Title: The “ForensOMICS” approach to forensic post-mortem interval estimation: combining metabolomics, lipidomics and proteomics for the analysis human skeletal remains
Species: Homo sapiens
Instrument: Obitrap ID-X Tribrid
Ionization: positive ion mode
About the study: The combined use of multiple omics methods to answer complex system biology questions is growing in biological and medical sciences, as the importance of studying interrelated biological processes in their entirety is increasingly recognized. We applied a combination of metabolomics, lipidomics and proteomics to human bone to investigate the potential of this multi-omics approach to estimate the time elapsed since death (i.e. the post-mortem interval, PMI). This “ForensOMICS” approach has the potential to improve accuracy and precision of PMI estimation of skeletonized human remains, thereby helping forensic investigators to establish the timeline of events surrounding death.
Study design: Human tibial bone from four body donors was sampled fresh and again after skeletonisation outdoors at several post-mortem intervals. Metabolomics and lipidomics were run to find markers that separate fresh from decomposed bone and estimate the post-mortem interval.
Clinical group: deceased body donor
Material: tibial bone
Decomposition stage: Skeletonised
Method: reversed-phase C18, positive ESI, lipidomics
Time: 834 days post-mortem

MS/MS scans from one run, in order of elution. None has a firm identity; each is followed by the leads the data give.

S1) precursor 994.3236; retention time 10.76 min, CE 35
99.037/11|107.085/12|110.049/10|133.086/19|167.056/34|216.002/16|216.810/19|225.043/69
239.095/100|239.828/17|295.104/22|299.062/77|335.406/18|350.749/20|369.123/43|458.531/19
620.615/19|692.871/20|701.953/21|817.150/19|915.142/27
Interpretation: By mass alone: 107.085 C8H11+. The spectrum may be mixed.

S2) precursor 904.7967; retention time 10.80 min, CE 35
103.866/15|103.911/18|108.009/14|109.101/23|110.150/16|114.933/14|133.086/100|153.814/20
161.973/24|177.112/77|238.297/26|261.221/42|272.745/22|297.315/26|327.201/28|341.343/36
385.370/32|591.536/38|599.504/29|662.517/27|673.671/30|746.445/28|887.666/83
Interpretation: Tentative composition C56H106NO7+. This scan alone may not settle the call. The spectrum may be mixed.

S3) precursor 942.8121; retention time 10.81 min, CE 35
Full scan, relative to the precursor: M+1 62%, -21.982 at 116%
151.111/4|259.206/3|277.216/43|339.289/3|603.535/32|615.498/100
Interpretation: Tentative composition C59H108NO7+.
Peaks:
- 615.498 C39H67O5+
- 603.535 C39H71O4+
- 277.216 C18H29O2+

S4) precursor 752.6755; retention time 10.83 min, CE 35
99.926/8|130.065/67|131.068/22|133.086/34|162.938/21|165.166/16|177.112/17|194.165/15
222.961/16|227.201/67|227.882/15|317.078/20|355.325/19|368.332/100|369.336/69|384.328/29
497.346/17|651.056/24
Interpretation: Composition C46H90NO6+; not identified further. This scan alone may not settle the call. (p = 0.91).
Peaks:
- 369.336 C23H45O3+
- 368.332 C26H42N+
- 227.201 C14H27O2+

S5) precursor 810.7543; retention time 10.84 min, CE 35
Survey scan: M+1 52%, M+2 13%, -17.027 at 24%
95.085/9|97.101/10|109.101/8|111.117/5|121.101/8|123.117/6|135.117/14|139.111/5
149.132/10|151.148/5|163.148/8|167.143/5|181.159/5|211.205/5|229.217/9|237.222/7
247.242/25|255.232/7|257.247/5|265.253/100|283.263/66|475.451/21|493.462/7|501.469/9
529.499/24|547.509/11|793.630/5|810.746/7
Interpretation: [M+NH4]+ of C50H96O6; a weak lead is 2,18-di(hexadecanoyloxy)octadecanoic acid, CCCCCCCCCCCCCCCC(=O)OCCCCCCCCCCCCCCCCC(OC(=O)CCCCCCCCCCCCCCC)C(=O)O or something close to it. (p = 0.50).
Peaks:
- 810.746 C50H100NO6+ precursor
- 493.462 C32H61O3+
- 283.263 C18H35O2+
- 265.253 C18H33O+
- 257.247 C16H33O2+
- 255.232 C16H31O2+
- 247.242 C18H31+
- 229.217 C14H29O2+
- 211.205 C14H27O+
- 181.159 C12H21O+
- 167.143 C11H19O+
- 163.148 C12H19+
- 151.148 C11H19+
- 149.132 C11H17+
- 139.111 C9H15O+
- 135.117 C10H15+
- 123.117 C9H15+
- 121.101 C9H13+
- 111.117 C8H15+
- 109.101 C8H13+
- 97.101 C7H13+
- 95.085 C7H11+
Candidates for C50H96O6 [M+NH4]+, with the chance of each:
- 0.11 2,18-di(hexadecanoyloxy)octadecanoic acid, CCCCCCCCCCCCCCCC(=O)OCCCCCCCCCCCCCCCCC(OC(=O)CCCCCCCCCCCCCCC)C(=O)O
- 0.04 CCCCCCCCCCCCCCCCCCCCCC(=O)OC(CCCCCCCC)C(CCCCCCCC(=O)OCC(C)C)OC(=O)CCCCC
- 0.85 something else

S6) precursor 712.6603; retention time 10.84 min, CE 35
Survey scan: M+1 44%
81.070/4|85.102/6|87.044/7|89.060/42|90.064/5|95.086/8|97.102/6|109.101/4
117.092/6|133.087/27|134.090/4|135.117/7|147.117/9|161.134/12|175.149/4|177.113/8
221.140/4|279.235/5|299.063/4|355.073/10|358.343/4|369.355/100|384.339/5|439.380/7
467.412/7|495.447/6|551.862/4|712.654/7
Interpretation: By mass alone: 147.117 C11H15+, 117.092 C6H13O2+, 97.102 C7H13+, 95.086 C7H11+, 89.060 C4H9O2+, 87.044 C4H7O2+, 85.102 C6H13+.

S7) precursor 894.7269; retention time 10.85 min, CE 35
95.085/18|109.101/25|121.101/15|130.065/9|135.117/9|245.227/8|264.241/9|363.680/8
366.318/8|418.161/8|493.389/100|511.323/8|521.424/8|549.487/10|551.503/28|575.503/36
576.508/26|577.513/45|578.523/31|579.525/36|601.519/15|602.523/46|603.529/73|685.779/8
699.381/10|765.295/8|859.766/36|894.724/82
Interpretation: By mass alone: 135.117 C10H15+, 130.065 C9H8N+, 121.101 C9H13+, 109.101 C8H13+, 95.085 C7H11+.

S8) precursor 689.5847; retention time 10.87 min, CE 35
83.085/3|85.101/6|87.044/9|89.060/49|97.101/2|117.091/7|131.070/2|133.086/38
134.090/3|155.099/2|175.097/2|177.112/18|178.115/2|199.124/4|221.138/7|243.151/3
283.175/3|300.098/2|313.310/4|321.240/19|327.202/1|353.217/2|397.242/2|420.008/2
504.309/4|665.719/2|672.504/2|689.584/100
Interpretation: By mass alone: 117.091 C6H13O2+, 89.060 C4H9O2+, 87.044 C4H7O2+, 85.101 C6H13+, 83.085 C6H11+. The spectrum may be mixed.
